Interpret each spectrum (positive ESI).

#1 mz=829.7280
ABUNDANT (> 30 %): 829.727 [C53H97O6+ (precursor)] | LESS ABUNDANT (5–30 %): 551.498; 573.488 [C37H65O4+]; 811.715 | LOW ABUNDANCE (≤ 5 %): 135.120; 163.149; 184.073 [C9H12O4+•]; 243.208; 261.223 [C18H29O+]; 313.276 [C19H37O3+]; 317.243; 317.254; 407.842; 435.998; 499.448; 499.467; 523.486; 547.465; 549.484; 563.498; 575.489; 575.516; 577.521 [C37H69O4+]; 601.516
ID: C53H97O6+; most likely C53H96O6 as [M+H]+. No structure assigned. Class: Glycerolipids. A better scan would help confirm this. Retention 10.2 min.

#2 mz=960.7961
ABUNDANT (> 30 %): 960.801 [C62H106NO6+ (precursor)] | LESS ABUNDANT (5–30 %): 601.521 [C39H69O4+]; 615.538 [C40H71O4+]; 632.632; 878.732; 942.863; 943.780 [C62H103O6+ (loss of NH3)] | LOW ABUNDANCE (≤ 5 %): 185.146; 203.176; 213.158; 265.249; 293.221; 337.273 [C21H37O3+]; 339.286; 353.308; 599.507 [C39H67O4+]; 613.523 [C40H69O4+]; 631.564; 632.680; 637.528; 639.499; 639.536 [C42H71O4+]; 647.499; 647.523; 649.517; 650.644; 661.512; 663.533; 663.553; 673.510 [C44H67NO4+•]; 877.736; 900.767; 902.712; 925.785; 942.913; 943.862
ID: Tentative composition C62H106NO6+. A better scan would help confirm this. Retention 10.2 min.

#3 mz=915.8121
ABUNDANT (> 30 %): 915.810 [C57H107N2O6+ (precursor)] | LESS ABUNDANT (5–30 %): 59.064; 577.516 [C32H69N2O6+]; 599.500 [C34H67N2O6+]; 601.515 [C34H69N2O6+]; 603.529; 627.530 [C36H71N2O6+]; 883.770 | LOW ABUNDANCE (≤ 5 %): 121.102; 135.116 [C10H15+]; 149.132; 245.225; 247.241; 263.236; 265.252 [C18H33O+]; 319.261; 337.273; 339.289; 341.306; 527.470 [C32H63O5+]; 545.492; 575.498; 593.538; 601.196; 602.560; 605.544; 617.544; 618.544; 628.533; 632.628; 633.636 [C46H81+]; 644.593; 865.761; 897.878; 898.787 [C57H104NO6+ (loss of NH3)]; 900.798
ID: Tentative composition C57H107N2O6+. This ion alone may not settle the call. Retention 10.4 min.

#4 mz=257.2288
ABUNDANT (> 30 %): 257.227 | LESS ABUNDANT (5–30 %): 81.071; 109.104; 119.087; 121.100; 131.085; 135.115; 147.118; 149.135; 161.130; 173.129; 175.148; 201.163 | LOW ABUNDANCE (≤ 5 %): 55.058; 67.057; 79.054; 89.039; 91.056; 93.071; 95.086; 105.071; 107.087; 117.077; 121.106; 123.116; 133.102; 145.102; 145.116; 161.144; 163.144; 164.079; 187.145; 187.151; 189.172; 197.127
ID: Small ions: 147.118 C11H15+, 145.102 C11H13+, 133.102 C10H13+, 105.071 C8H9+, 95.086 C7H11+, 81.071 C6H9+. Retention 10.5 min.

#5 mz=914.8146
ABUNDANT (> 30 %): 914.817 [C58H108NO6+ (precursor)] | LESS ABUNDANT (5–30 %): 591.539 [C38H71O4+]; 601.519 [C39H69O4+]; 615.534 [C40H71O4+]; 617.548; 627.532; 632.636 [C42H82NO2+]; 634.647; 896.878; 897.791 [C58H105O6+ (loss of NH3)] | LOW ABUNDANCE (≤ 5 %): 263.238; 265.266; 289.251; 339.291; 565.517; 575.498; 577.518 [C37H69O4+]; 587.505; 589.521 [C38H69O4+]; 589.549; 599.500; 603.531; 612.604; 613.518; 613.536; 619.569 [C40H75O4+]; 629.548; 641.550 [C42H73O4+]; 650.656; 652.656; 655.572; 856.744 [C54H98NO6+ (loss of C4H10)]; 879.764; 879.828
ID: The ion is C58H108NO6+. Class: Glycerolipids. Retention 10.6 min.

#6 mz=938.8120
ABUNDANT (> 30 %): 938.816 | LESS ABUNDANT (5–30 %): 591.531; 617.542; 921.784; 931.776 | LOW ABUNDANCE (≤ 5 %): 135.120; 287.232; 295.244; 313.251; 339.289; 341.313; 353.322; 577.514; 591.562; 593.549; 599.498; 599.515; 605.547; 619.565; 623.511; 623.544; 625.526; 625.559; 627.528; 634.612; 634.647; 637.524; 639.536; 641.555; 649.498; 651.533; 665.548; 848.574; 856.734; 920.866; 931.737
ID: Tentative composition C60H108NO6+. Retention 10.6 min.

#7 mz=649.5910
ABUNDANT (> 30 %): 649.590 [C45H77O2+ (precursor)] | LESS ABUNDANT (5–30 %): 361.310 [C24H41O2+]; 369.351 [C27H45+]; 373.311 [C25H41O2+] | LOW ABUNDANCE (≤ 5 %): 81.072; 95.088; 135.117 [C10H15+]; 147.118; 149.134; 163.147; 175.150; 189.162; 201.164; 203.180 [C15H23+]; 205.196 [C15H25+]; 207.209; 215.177; 229.197 [C17H25+]; 233.229; 243.212 [C18H27+]; 257.228 [C19H29+]; 259.240; 273.258 [C20H33+]; 287.271; 301.292; 313.288; 319.264; 333.278; 347.291; 387.327 [C26H43O2+]; 427.352; 429.370; 441.373 [C30H49O2+]; 455.389 [C31H51O2+ (loss of C14H26)]; 509.442; 647.559
ID: Tentatively the lipid CE 18:2 (C45H76O2, [M+H]+). Retention 10.7 min.

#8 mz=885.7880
ABUNDANT (> 30 %): 885.789 [C57H105O6+ (precursor)] | LESS ABUNDANT (5–30 %): 601.519 [C39H69O4+]; 603.538 [C39H71O4+] | LOW ABUNDANCE (≤ 5 %): 264.269; 265.272; 271.243 [C20H31+]; 278.286; 289.247; 341.301; 527.478; 545.489; 563.525; 564.541; 577.512; 579.541; 601.614; 602.523; 605.557; 612.549; 628.640; 629.547; 629.634; 867.780 [C57H103O5+ (loss of H2O)]; 867.829; 882.982
ID: Tentative composition C57H105O6+. Retention 10.7 min.

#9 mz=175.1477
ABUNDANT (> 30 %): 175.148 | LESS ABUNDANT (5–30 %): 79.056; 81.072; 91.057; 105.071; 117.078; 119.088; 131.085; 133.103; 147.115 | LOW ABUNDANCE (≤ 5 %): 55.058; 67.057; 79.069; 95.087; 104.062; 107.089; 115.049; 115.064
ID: The ion is C13H19+. A better scan would help confirm this. Retention 10.7 min.

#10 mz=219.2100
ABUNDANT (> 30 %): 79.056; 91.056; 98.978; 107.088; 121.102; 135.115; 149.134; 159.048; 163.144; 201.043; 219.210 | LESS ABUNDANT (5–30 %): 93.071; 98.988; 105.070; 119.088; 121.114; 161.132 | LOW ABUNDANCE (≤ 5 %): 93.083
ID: Small ions: 121.102 C9H13+, 105.070 C8H9+. Retention 10.7 min.

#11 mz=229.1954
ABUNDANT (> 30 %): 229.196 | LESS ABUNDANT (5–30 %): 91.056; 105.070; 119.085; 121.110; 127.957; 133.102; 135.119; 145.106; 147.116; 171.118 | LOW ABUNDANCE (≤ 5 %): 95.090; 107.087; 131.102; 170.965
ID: Tentative composition C17H25+. Retention 10.7 min.

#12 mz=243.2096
ABUNDANT (> 30 %): 243.211 [C18H27+ (precursor)] | LESS ABUNDANT (5–30 %): 91.055 [C7H7+ (loss of C11H20)]; 93.073; 121.103; 133.102 [C10H13+ (loss of C8H14)]; 135.119; 147.117 [C11H15+ (loss of C7H12)]; 149.133 [C11H17+ (loss of C7H10)]; 161.133 [C12H17+ (loss of C6H10)]; 173.131; 187.150 [C14H19+ (loss of C4H8)] | LOW ABUNDANCE (≤ 5 %): 55.060; 67.060; 69.074; 79.051; 79.060; 81.073; 95.086 [C7H11+ (loss of C11H16)]; 95.098; 105.072; 107.085; 107.094; 109.103; 109.109; 119.088; 129.078; 131.083; 131.104; 145.100; 150.946; 159.119; 175.150; 185.141; 201.162
ID: Tentative composition C18H27+. A better scan would help confirm this. Retention 10.7 min.

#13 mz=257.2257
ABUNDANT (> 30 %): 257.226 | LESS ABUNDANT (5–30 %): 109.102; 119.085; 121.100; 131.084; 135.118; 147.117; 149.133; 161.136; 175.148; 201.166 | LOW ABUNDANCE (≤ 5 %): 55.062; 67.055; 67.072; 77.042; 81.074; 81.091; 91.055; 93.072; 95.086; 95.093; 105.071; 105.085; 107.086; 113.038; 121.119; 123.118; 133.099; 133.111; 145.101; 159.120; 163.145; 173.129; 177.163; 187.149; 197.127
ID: The ion is C19H29+. A better scan would help confirm this. Retention 10.7 min.

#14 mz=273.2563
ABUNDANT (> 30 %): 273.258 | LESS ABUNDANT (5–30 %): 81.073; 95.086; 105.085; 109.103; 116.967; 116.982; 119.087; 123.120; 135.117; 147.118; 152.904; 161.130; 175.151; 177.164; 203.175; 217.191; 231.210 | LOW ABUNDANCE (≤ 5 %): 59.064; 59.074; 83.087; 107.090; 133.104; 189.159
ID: Tentative composition C20H33+. A better scan would help confirm this. Retention 10.7 min.

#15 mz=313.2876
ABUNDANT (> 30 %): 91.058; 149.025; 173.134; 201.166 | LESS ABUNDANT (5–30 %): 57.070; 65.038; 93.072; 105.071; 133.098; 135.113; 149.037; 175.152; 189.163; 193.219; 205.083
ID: Small ions: 65.038 C5H5+, 57.070 C4H9+. Retention 10.7 min.

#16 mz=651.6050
ABUNDANT (> 30 %): 369.351 [C27H45+]; 651.607 [C45H79O2+ (precursor)] | LESS ABUNDANT (5–30 %): 363.326 [C24H43O2+]; 375.327 [C25H43O2+] | LOW ABUNDANCE (≤ 5 %): 81.072; 95.086; 123.117; 135.119; 147.118; 151.151; 161.132; 163.148; 165.163; 175.149; 189.162; 193.195 [C14H25+]; 201.162; 203.185; 215.180; 217.192; 229.191; 233.226; 243.210; 257.221; 257.243; 261.257; 273.259; 285.265; 287.272; 299.270; 301.291 [C22H37+]; 313.294; 349.310 [C23H41O2+]; 389.344 [C26H45O2+]; 497.438; 649.526
ID: Tentatively the lipid CE 18:1 (C45H78O2, [M+H]+). Retention 10.9 min.

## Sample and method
Organism listed for the study: Homo sapiens/Rattus norvegicus
Study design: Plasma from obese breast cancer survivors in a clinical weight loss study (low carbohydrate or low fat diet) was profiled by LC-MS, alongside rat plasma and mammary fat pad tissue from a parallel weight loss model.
This injection: method: QTOF positive mode
Title: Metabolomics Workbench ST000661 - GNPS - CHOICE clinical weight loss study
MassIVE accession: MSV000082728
